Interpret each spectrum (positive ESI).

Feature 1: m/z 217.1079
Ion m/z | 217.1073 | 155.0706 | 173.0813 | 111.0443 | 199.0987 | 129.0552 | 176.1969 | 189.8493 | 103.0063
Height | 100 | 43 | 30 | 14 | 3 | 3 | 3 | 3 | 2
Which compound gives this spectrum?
Candidate ion formulas, none certain: C10H17O5+ (score 0.87, explains 73%). The first would be C10H16O5 as [M+H]+. Under C10H17O5+: fragment formulas: 173.0813 C8H13O4+, 155.0706 C8H11O3+, 129.0552 C6H9O3+, 111.0443 C6H7O2+. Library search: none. Retention 2.1 min.

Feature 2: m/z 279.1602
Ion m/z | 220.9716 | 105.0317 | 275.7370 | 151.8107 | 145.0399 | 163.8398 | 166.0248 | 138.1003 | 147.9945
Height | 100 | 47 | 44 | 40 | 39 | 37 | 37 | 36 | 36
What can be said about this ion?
Tentative composition C16H23O4+. A better scan would help confirm this. Retention 1.8 min.

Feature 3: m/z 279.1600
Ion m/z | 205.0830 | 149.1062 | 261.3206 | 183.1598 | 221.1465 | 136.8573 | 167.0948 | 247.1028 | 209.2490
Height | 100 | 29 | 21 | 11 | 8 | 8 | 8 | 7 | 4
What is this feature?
Tentative composition C16H23O4+. A better scan would help confirm this. Some main peaks are unassigned, so the spectrum may be mixed. Retention 2.0 min.

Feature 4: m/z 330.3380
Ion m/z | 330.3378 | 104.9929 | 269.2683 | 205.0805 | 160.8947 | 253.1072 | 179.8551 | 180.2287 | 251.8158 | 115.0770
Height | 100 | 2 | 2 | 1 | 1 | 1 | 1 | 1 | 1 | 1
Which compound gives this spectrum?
Tentative composition C20H44NO2+. A better scan would help confirm this. Retention 2.1 min.

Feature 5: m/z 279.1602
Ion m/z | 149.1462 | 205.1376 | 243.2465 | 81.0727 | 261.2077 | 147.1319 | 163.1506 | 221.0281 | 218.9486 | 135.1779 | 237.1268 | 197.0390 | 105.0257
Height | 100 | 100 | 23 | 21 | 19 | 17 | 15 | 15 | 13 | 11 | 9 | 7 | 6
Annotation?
Tentative composition C16H23O4+. A better scan would help confirm this. Some main peaks are unassigned, so the spectrum may be mixed. Retention 1.8 min.

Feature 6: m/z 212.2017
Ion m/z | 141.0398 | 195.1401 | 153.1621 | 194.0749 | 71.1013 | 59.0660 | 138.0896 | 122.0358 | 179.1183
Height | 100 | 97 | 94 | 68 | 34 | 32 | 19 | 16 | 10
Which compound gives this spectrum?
Tentative composition C13H26NO+. A better scan would help confirm this. Some main peaks are unassigned, so the spectrum may be mixed. Retention 2.1 min.

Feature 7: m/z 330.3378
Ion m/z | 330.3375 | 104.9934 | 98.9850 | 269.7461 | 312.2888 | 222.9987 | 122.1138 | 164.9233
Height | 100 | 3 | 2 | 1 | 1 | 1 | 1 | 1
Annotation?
Tentative composition C20H44NO2+. Retention 1.9 min.

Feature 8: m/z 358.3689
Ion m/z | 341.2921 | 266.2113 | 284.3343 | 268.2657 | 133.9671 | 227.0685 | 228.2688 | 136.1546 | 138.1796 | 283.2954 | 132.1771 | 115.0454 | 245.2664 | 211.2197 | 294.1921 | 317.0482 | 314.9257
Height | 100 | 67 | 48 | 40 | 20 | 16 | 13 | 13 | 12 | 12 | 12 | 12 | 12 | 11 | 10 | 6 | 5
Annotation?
Tentative composition C22H48NO2+. Some main peaks are unassigned, so the spectrum may be mixed. Retention 1.9 min.

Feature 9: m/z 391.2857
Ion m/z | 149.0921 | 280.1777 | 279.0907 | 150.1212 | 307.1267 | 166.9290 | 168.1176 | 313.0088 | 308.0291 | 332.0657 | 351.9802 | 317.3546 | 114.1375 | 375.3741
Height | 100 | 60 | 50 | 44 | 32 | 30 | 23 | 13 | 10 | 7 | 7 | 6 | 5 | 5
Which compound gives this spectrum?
Tentative composition C24H39O4+. A better scan would help confirm this. Some main peaks are unassigned, so the spectrum may be mixed. Retention 2.0 min.

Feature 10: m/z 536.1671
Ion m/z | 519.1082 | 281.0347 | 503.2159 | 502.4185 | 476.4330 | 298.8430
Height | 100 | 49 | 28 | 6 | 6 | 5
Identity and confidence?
Likely siloxane background ion. A better scan would help confirm this. Retention 1.8 min.

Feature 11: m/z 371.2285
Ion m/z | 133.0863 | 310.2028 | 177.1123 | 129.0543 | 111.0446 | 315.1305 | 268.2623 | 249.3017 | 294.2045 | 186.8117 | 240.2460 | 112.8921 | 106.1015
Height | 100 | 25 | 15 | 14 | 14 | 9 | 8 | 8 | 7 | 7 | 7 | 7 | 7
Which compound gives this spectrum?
Tentative composition C16H35O9+. A better scan would help confirm this. Retention 2.4 min.
Peak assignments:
  111.0446 = C6H7O2+
  129.0543 = C6H9O3+
  133.0863 = C6H13O3+
  177.1123 = C8H17O4+

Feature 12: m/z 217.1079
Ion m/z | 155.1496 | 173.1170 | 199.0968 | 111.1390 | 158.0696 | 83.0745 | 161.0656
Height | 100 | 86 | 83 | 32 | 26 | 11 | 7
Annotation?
Mass differences fit H2O to 199.0968, CO2 to 173.1170. No formula scored well. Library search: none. Retention 2.1 min.

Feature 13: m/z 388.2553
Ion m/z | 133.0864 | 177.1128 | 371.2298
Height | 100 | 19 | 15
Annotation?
Likely Octaethylene glycol, OCCOCCOCCOCCOCCOCCOCCOCCO (C16H34O9, [M+NH4]+). Class: Organooxygen compounds. Retention 2.3 min.
Peak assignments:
  133.0864 = C6H13O3+ from *CCOCCOCCO
  177.1128 = C8H17O4+ from *CCOCCOCCOCCO
  371.2298 = C16H35O9+ (NH3 lost)
Ranked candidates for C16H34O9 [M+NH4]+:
  Octaethylene glycol, OCCOCCOCCOCCOCCOCCOCCOCCO 0.89
  something else 0.11

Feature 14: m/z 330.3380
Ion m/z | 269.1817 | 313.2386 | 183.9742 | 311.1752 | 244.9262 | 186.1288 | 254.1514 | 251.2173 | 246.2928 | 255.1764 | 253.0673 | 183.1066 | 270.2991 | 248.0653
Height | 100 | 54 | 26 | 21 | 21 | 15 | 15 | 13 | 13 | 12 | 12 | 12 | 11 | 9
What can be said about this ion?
Ion formula C20H44NO2+; adduct and structure open. A better scan would help confirm this. Some main peaks are unassigned, so the spectrum may be mixed. Retention 2.1 min.

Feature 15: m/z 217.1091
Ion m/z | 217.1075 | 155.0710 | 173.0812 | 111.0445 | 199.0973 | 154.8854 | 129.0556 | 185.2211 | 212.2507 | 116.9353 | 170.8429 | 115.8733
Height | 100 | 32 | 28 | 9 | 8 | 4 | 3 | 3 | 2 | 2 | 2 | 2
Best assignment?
Fragments with one fitting formula: 173.0812 C8H13O4+, 155.0710 C8H11O3+, 111.0445 C6H7O2+. No formula scored well. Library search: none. Retention 1.9 min.

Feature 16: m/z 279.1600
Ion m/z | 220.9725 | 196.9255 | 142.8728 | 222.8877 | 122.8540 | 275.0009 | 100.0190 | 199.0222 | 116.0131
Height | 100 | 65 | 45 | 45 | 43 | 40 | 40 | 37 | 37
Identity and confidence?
Tentative composition C16H23O4+. A better scan would help confirm this. Retention 2.0 min.

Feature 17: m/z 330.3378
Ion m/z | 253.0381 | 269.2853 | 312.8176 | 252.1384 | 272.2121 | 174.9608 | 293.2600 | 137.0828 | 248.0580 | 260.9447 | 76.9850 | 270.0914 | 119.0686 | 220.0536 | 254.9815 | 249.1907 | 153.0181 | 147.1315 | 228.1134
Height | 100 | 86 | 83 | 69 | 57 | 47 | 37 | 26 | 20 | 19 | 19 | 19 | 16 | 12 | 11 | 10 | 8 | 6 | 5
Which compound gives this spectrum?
Tentative composition C20H44NO2+. Some main peaks are unassigned, so the spectrum may be mixed. Retention 1.9 min.

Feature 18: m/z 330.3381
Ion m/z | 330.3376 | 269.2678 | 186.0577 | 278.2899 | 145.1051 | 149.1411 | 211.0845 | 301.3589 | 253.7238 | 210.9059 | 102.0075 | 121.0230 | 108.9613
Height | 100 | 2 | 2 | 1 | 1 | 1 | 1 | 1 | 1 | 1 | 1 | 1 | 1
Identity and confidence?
Ion formula C20H44NO2+; adduct and structure open. A better scan would help confirm this. Retention 2.2 min.

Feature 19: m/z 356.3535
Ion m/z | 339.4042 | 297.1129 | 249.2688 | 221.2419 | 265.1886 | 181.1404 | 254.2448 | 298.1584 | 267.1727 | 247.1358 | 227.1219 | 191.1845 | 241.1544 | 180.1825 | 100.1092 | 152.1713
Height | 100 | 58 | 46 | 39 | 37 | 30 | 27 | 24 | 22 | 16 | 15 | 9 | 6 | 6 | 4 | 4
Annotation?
Tentative composition C22H46NO2+. Some main peaks are unassigned, so the spectrum may be mixed. Retention 2.2 min.

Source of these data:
Species: Homo sapiens
MS platform: LTQ Orbitrap Velos
Material: cells
Time: 48 h
Treatment: viral protein ORF3a plasmid
Strain: HEK293T
Study: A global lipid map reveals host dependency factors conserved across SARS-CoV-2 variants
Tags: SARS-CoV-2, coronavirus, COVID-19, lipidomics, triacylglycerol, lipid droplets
